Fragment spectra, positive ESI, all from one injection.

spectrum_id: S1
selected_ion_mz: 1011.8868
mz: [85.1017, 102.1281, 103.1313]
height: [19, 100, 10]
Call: Small ions: 102.1281 C6H16N+, 85.1017 C6H13+. No confident formula. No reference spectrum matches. The spectrum may be mixed. Retention 16.2 min. CE 40.

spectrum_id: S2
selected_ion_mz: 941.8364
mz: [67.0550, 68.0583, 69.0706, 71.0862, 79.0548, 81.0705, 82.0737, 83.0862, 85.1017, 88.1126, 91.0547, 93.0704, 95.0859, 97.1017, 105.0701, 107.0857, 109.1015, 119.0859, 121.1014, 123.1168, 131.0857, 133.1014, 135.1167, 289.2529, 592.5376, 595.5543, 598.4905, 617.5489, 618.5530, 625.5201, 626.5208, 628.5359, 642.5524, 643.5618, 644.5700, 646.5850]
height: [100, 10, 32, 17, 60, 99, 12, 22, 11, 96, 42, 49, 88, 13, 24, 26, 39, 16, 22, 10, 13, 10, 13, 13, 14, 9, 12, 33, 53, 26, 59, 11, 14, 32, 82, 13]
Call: Ion formula C60H110NO6+; adduct and structure open. The selected precursor is its M+1 isotope peak. Retention 16.3 min. CE 40.

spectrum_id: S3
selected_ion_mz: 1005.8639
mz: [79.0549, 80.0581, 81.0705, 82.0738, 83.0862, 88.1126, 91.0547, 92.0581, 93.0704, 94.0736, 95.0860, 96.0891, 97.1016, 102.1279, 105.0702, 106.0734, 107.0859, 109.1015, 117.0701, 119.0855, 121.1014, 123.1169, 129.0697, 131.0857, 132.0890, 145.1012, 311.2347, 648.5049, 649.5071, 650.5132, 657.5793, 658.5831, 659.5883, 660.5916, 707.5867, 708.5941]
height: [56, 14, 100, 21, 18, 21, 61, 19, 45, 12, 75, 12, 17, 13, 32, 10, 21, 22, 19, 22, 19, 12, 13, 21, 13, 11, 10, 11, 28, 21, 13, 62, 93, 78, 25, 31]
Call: Best ion formula, uncertain: C65H114NO6+. The selected precursor is its M+1 isotope peak. Retention 16.2 min. CE 40.

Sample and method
Organism: Mus musculus
MS platform: Thermo Q Exactive Plus Orbitrap
Sample metadata: genotype: Fgf21 floxed control (wild type); time: 2 weeks post-surgery; material: heart; treatment: sham surgery (control); method: positive ion mode, reversed phase C18; sample source: Heart
Title: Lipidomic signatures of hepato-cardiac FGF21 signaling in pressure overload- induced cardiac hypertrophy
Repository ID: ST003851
